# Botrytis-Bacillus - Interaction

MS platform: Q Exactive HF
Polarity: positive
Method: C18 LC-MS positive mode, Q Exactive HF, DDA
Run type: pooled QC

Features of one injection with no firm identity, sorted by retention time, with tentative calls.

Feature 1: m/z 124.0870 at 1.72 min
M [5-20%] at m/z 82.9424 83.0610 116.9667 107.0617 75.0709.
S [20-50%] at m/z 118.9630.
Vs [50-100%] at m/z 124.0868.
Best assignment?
The ion is C6H10N3+.

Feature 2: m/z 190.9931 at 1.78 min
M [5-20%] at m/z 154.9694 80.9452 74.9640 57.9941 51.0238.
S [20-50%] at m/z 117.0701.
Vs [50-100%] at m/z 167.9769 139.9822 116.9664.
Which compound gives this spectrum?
Likely inorganic or metal-containing ion.

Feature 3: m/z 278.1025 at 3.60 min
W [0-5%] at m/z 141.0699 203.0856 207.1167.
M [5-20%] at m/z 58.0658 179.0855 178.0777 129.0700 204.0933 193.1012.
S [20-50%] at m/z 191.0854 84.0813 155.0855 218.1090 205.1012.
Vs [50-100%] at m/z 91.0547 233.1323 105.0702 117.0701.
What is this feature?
Small ions: 129.0700 C10H9+, 117.0701 C9H9+, 105.0702 C8H9+, 91.0547 C7H7+, 84.0813 C5H10N+. Often a marker: 91.0547 (benzyl or tropylium), 84.0813 (lysine or pipecolate immonium); isomers are possible.

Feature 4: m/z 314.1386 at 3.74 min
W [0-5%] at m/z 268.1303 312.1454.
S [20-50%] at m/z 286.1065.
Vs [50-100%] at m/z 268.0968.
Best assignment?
[M+H]+ of C18H19NO4; probably Coumarin 314, CCOC(=O)c1cc2cc3c4c(c2oc1=O)CCCN4CCC3 or a near isomer.
Ranked candidates for C18H19NO4 [M+H]+: Coumarin 314, CCOC(=O)c1cc2cc3c4c(c2oc1=O)CCCN4CCC3 (41%); not listed (59%)
Peaks: 268.0968 = C16H14NO3+ (C2H6O lost)

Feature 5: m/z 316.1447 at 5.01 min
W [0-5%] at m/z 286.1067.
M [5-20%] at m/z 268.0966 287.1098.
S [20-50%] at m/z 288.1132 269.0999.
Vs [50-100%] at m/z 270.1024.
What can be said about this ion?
Tentative composition C18H20NO4+. The selected precursor is its M+2 isotope peak.

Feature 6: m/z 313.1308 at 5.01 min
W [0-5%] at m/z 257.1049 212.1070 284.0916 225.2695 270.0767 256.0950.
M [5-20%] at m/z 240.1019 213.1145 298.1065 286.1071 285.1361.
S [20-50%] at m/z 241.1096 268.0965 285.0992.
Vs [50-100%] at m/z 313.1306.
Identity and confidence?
Neutral losses: CO to 285.1361, C2H4 to 285.0992.

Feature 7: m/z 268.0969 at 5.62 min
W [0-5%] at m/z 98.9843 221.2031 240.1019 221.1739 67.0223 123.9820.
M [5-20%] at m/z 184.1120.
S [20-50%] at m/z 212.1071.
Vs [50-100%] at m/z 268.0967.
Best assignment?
The ion is C16H14NO3+. Likely class: Coumarins and derivatives.
Ranked candidates: Coumarin 343, O=C(O)c1cc2cc3c4c(c2oc1=O)CCCN4CCC3 as [M+H-H2O]+ (30%); Cc1cc(=O)oc2c1c(=O)n1c3c(cccc23)CCC1 as [M+H]+ (4%); not listed (66%)
Peaks: 184.1120 = C13H14N+ (C3O3 lost); 212.1071 = C14H14NO+ (C2O2 lost); 240.1019 = C15H14NO2+ (CO lost); 268.0967 = C16H14NO3+ precursor

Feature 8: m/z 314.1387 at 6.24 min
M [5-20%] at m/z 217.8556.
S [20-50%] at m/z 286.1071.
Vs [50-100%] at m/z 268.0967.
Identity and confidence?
Tentatively Coumarin 314, CCOC(=O)c1cc2cc3c4c(c2oc1=O)CCCN4CCC3 (C18H19NO4, [M+H]+). Likely class: Coumarins and derivatives.
Ranked candidates for C18H19NO4 [M+H]+: Coumarin 314, CCOC(=O)c1cc2cc3c4c(c2oc1=O)CCCN4CCC3 (67%); not listed (33%)
Peaks: 268.0967 = C16H14NO3+ (C2H6O lost); 286.1071 = C16H16NO4+ (C2H4 lost)

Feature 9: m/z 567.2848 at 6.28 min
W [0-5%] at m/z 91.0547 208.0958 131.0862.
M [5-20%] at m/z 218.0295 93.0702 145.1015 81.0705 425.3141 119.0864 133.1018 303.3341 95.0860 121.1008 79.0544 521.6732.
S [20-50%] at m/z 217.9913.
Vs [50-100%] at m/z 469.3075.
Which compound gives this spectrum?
Ion C31H45NaO6P+, likely [M+Na]+ of C31H45O6P; structure open. Likely class: Macrolides and analogues.
Ranked candidates for C31H45O6P [M+Na]+: Difficidin, C=CC=C(C)CCC1CC=CC=C(C)C(OP(=O)(O)O)CCCC=CC=CC=CCC(C)C(=C)CC(=O)O1 (39%); C=CC=C(C)CCC1CC=CC=C(C)C(OP(=O)(O)O)CCC=CC=CC=CCCC(C)C(=C)CC(=O)O1 (4%); not listed (57%)
Peaks: 79.0544 = C6H7+; 81.0705 = C6H9+; 91.0547 = C7H7+; 93.0702 = C7H9+; 95.0860 = C7H11+; 119.0864 = C9H11+; 121.1008 = C9H13+; 131.0862 = C10H11+; 133.1018 = C10H13+; 145.1015 = C11H13+; 469.3075 = C31H42NaO2+ (H3PO4 lost)

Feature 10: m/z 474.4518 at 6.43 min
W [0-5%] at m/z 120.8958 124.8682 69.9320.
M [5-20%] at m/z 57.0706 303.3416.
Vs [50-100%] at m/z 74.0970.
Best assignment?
Tentative composition C28H60NO4+. Likely class: Glycerolipids. This scan alone may not settle the call.
Peaks: 57.0706 = C4H9+

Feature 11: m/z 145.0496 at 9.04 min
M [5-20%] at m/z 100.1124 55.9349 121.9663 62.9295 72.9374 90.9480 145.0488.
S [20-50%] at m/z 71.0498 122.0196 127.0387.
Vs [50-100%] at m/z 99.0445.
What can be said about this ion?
The ion is C6H9O4+. This scan alone may not settle the call.
Peaks: 71.0498 = C4H7O+ (C2H2O3 lost); 99.0445 = C5H7O2+ (CH2O2 lost); 127.0387 = C6H7O3+ (H2O lost); 145.0488 = C6H9O4+ precursor
